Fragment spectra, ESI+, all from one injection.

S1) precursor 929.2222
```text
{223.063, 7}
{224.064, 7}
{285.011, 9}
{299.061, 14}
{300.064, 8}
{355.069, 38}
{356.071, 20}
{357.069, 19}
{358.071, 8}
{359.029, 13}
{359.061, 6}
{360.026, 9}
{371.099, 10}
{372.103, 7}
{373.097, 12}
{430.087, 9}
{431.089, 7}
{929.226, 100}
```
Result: Reads as siloxane background ion. Observed at 681 s.

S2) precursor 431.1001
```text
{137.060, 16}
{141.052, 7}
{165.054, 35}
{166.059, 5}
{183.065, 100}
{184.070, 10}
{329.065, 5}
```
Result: Formula candidates: C17H20N4NaO6S+ (score 0.11, explains 100%). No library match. Observed at 247 s.

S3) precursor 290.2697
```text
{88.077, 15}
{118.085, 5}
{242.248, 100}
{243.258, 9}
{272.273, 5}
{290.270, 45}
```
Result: Tentative composition C16H36NO3+. Observed at 349 s.
Annotated peaks: 290.270 = precursor | 242.248 = C15H32NO+ (CH4O2 lost) | 118.085 = C5H12NO2+
Chance of each structure: N,N-bis(2-hydroxyethyl)dodecan-1-amine oxide, CCCCCCCCCCCC[N+]([O-])(CCO)CCO as [M+H]+, p=0.11 | 16-hydroxypalmitic acid, O=C(O)CCCCCCCCCCCCCCCO as [M+NH4]+, p=0.03 | not listed, p=0.86

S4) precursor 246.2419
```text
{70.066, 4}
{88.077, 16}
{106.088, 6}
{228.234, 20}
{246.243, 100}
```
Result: The ion is C14H32NO2+. This scan alone may not settle the call. Observed at 302 s.

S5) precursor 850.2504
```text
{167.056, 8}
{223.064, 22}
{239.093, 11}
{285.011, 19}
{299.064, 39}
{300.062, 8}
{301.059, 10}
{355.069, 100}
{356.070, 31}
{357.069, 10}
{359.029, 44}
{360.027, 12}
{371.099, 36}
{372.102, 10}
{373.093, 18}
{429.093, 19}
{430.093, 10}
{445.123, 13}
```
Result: Reads as siloxane background ion. Observed at 655 s.

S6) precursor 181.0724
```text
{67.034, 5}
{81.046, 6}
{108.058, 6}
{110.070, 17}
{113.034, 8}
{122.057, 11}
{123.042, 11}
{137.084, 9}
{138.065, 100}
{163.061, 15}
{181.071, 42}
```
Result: Tentative composition C7H9N4O2+. This scan alone may not settle the call. Observed at 37 s.

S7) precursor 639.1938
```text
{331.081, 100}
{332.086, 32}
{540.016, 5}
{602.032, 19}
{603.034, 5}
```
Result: Likely formula C29H34O16 ([M+H]+, ion C29H35O16+). Class: Flavonoids. Observed at 247 s.
Annotated peaks: 331.081 = C17H15O7+

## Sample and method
Organism or sample type: Camellia sinensis
MS platform: maXis
Study design: Untargeted LC-MS/MS metabolomics of commercial tea products (green, black, white, oolong, pu'er, matcha), comparing tea brewed in hot water for different times with ethanol-extracted dry tea leaves. Designed as a food metabolomics class project.
Strain: Green tea
Time: 4 minutes brewing
Method: C18 RP-UHPLC, maXis Impact HD, ESI positive
Extract: ethanol-water (9:1)
Material: brewed tea beverage
Brand: Higghing &
Study: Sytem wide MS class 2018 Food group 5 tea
Keywords: tea, food, GFOP
